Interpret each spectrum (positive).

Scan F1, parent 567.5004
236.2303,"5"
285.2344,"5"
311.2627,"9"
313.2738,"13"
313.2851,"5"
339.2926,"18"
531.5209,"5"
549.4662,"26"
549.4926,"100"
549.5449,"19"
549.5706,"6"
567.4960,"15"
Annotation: The ion is C35H67O5+. This scan alone may not settle the call. RT = 453 s

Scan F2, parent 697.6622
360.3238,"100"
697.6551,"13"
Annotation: Tentative composition C44H86N2NaO2+. This ion alone may not settle the call. (p = 0.76). RT = 276 s

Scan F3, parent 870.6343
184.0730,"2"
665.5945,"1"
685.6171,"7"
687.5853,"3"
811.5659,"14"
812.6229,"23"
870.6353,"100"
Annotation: Tentative composition C50H90NNaO7P+. (p = 0.87). RT = 460 s

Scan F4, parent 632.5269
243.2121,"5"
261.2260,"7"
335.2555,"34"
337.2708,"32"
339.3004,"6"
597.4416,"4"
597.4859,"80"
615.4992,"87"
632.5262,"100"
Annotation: Neutral losses: NH3 to 615.4992. Likely formula C39H66O5 ([M+NH4]+, ion C39H70NO5+). This scan alone may not settle the call. (p = 0.86). RT = 418 s

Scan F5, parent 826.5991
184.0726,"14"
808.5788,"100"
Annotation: Tentative composition C46H85NO9P+. This scan alone may not settle the call. RT = 309 s

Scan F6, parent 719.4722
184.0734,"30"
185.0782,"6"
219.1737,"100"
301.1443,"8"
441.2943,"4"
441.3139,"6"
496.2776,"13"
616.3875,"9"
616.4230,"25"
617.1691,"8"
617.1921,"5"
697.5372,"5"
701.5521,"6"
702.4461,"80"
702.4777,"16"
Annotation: Neutral losses: NH3 to 702.4461. Ranked ion formulas (unconfirmed): C40H64N4NaO6+ (71% of fragment height). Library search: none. RT = 313 s

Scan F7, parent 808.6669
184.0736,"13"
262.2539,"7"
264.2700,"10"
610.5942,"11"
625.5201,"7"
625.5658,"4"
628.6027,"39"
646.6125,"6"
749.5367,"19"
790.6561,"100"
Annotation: Neutral losses: H2O to 790.6561, C6H12O6 to 628.6027. Main product ions: 790.6561 C48H88NO7+, 646.6125 C42H80NO3+, 628.6027 C42H78NO2+, 610.5942 C42H76NO+, 264.2700 C18H34N+, 262.2539 C18H32N+. A weak lead: HexCer 42:3;O2, C48H89NO8, [M+H]+. (p = 0.52). RT = 455 s

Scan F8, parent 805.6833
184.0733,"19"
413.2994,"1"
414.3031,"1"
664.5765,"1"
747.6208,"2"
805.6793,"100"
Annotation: Probably SM 40:0;O3, C45H93N2O7P, as [M+H]+. (p = 0.76). RT = 454 s

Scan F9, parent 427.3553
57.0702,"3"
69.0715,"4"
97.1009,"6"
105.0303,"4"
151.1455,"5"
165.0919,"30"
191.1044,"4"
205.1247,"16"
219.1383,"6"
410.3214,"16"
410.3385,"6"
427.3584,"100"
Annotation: Small ions: 165.0919 C10H13O2+, 97.1009 C7H13+, 57.0702 C4H9+. Formula: undetermined. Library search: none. RT = 297 s

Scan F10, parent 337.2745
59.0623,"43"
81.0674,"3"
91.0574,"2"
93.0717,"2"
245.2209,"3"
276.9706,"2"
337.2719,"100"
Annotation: Tentative composition C21H37O3+. Possibly formed in the source. RT = 463 s

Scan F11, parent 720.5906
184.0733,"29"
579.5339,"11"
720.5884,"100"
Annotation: Fragments: 579.5339 C37H71O4+, 184.0733 C5H15NO4P+. Probably PC O-32:0, C40H82NO7P, as [M+H]+. (p = 0.85). RT = 433 s

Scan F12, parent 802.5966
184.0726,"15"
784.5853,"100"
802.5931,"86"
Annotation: Neutral losses: H2O to 784.5853. Assigned ions: 784.5853 C44H83NO8P+, 184.0726 C5H15NO4P+. Tentative composition C44H85NO9P+. (p = 0.60). RT = 316 s

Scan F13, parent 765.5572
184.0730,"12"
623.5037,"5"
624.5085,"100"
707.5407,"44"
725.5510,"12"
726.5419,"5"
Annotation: Fragment formulas: 725.5510 C42H78O7P+, 707.5407 C42H76O6P+, 184.0730 C5H15NO4P+. Tentative composition C43H78N2O7P+. RT = 365 s

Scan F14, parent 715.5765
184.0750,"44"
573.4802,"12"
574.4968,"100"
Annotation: Fragment formulas: 574.4968 C33H69NO4P+, 184.0750 C12H10NO+. A weak lead: SM 35:2;O2, C40H79N2O6P, [M+H]+. (p = 0.61). RT = 365 s

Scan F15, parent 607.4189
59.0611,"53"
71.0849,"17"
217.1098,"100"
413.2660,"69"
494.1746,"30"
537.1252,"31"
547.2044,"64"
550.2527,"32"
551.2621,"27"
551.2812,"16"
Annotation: Small ions: 71.0849 C5H11+, 59.0611 C2H7N2+. Formula: undetermined. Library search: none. RT = 308 s

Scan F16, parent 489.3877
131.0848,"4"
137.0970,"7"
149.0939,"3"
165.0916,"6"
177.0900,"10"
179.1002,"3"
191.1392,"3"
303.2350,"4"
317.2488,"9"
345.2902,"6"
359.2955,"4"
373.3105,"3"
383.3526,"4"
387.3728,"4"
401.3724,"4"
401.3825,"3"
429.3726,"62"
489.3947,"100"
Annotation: Small ions: 137.0970 C9H13O+, 131.0848 C10H11+. Formula: undetermined. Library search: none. RT = 340 s

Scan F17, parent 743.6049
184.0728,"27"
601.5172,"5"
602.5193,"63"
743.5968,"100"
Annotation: Ranked ion formulas (unconfirmed): C42H84N2O6P+ (100% of fragment height). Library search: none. RT = 390 s

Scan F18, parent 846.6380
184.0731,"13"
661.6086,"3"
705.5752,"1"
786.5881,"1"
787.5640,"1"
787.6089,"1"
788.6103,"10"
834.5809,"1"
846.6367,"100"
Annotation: Fragments: 787.5640 C47H80O7P+, 184.0731 C5H15NO4P+. Likely formula C50H88NO7P ([M+H]+, ion C50H89NO7P+). (p = 0.81). RT = 434 s

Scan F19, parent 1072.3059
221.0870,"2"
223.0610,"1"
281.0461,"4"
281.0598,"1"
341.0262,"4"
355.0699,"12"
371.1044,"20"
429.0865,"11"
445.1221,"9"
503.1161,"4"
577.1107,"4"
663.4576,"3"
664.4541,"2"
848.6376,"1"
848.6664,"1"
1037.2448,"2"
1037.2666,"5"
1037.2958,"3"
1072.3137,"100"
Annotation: Reads as siloxane background ion. (p = 0.95). RT = 463 s

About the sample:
Sample metadata: run type: pooled QC
Title: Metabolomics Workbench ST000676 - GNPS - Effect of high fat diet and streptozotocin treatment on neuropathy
